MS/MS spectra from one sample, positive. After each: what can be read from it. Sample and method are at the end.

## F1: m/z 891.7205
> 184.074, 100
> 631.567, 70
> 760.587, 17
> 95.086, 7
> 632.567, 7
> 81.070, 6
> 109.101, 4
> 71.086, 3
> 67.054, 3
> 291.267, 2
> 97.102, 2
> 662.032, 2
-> Small ions: 95.086 C7H11+, 81.070 C6H9+.

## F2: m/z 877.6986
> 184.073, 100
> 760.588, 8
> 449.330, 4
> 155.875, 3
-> Probably PS O-42:1, C48H94NO9P, as [M+NH4]+.
Annotated peaks: 184.073 = C5H15NO4P+; 760.588 = C42H83NO8P+

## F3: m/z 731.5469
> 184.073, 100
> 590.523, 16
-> Best ion formula, uncertain: C40H77NO8P+. What was isolated is the M+1 isotope of that ion.

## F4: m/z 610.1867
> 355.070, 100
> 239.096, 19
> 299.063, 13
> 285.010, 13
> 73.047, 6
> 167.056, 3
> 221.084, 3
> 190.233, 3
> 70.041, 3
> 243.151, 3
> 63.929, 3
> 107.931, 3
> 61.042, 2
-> Reads as siloxane background ion.

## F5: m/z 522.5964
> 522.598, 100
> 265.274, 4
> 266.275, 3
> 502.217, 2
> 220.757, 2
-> Best ion formula, uncertain: C36H76N+.

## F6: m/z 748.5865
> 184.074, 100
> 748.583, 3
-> Likely formula C41H82NO8P ([M+H]+, ion C41H83NO8P+). Class: Glycerophospholipids.
Annotated peaks: 184.074 = C5H15NO4P+; 748.583 = C41H83NO8P+ (precursor)

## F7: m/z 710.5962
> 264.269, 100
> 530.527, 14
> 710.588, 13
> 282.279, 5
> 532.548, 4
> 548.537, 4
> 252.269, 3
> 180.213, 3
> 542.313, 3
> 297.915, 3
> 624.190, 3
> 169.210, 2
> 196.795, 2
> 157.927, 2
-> Best ion formula, uncertain: C42H80NO7+. Another ion of the same compound would help confirm this.
Annotated peaks: 264.269 = C18H34N+; 282.279 = C18H36NO+; 710.588 = C42H80NO7+ (precursor)

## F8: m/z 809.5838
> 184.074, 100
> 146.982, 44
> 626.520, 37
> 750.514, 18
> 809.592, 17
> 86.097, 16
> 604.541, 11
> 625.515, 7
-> Best ion formula, uncertain: C44H84NNaO8P+. Class: Glycerophospholipids. What was isolated is the M+1 isotope of that ion.

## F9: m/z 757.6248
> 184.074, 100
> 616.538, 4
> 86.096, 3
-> Likely formula C43H85N2O6P ([M+H]+, ion C43H86N2O6P+).
Annotated peaks: 184.074 = C5H15NO4P+

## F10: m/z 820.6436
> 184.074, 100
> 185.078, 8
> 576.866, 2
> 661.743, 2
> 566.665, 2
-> Probably PS O-39:0, C45H90NO9P, as [M+H]+.
Annotated peaks: 184.074 = C5H15NO4P+

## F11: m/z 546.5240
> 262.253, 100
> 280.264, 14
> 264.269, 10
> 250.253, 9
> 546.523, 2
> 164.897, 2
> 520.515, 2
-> Tentatively the lipid Cer 36:2;O2 (C36H69NO3, [M+H-H2O]+).
Annotated peaks: 250.253 = C17H32N+; 262.253 = C18H32N+; 264.269 = C18H34N+; 280.264 = C18H34NO+; 546.523 = C36H68NO2+ (precursor)

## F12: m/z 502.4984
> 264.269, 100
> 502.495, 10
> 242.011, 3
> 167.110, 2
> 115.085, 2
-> Best ion formula, uncertain: C34H64NO+.
Annotated peaks: 264.269 = C18H34N+; 502.495 = C34H64NO+ (precursor)

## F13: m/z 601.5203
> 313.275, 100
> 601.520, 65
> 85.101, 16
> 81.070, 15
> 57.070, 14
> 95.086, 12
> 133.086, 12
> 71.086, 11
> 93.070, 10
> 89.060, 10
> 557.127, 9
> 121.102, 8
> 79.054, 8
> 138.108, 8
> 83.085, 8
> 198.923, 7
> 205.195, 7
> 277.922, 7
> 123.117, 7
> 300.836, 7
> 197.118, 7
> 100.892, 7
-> Likely formula C39H70O5 ([M+H-H2O]+, ion C39H69O4+). Class: Glycerolipids.
Annotated peaks: 57.070 = C4H9+; 71.086 = C5H11+; 79.054 = C6H7+; 81.070 = C6H9+; 83.085 = C6H11+; 85.101 = C6H13+; 93.070 = C7H9+; 95.086 = C7H11+; 121.102 = C9H13+; 123.117 = C9H15+; 197.118 = C11H17O3+; 205.195 = C15H25+; 313.275 = C19H37O3+; 601.520 = C39H69O4+ (precursor)

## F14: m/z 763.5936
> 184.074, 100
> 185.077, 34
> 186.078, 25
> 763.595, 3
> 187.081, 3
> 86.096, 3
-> Best ion formula, uncertain: C41H84N2O8P+.
Annotated peaks: 184.074 = C5H15NO4P+; 763.595 = C41H84N2O8P+ (precursor)

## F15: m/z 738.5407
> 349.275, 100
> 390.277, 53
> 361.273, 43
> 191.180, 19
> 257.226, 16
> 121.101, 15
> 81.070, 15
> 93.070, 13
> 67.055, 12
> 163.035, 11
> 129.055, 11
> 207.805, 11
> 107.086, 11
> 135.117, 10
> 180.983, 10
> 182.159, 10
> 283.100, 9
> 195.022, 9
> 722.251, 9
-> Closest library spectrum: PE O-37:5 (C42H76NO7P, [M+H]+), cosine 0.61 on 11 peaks; too weak to name it. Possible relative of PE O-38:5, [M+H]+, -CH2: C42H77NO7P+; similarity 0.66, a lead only. Candidate ion formulas, none certain: C40H78NNaO7P+, score 0.27. Small ions: 135.117 C10H15+, 121.101 C9H13+, 107.086 C8H11+, 93.070 C7H9+, 81.070 C6H9+, 67.055 C5H7+.

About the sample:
Species: Homo sapiens
Mass spectrometer: Thermo Q Exactive Orbitrap
Study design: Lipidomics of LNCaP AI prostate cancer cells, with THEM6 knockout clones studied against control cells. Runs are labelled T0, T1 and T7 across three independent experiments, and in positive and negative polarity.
Material: LNCaP AI cells
Extract: butanol-methanol (1:1)
Method: positive polarity, reversed-phase C18
Strain: LNCaP AI
Run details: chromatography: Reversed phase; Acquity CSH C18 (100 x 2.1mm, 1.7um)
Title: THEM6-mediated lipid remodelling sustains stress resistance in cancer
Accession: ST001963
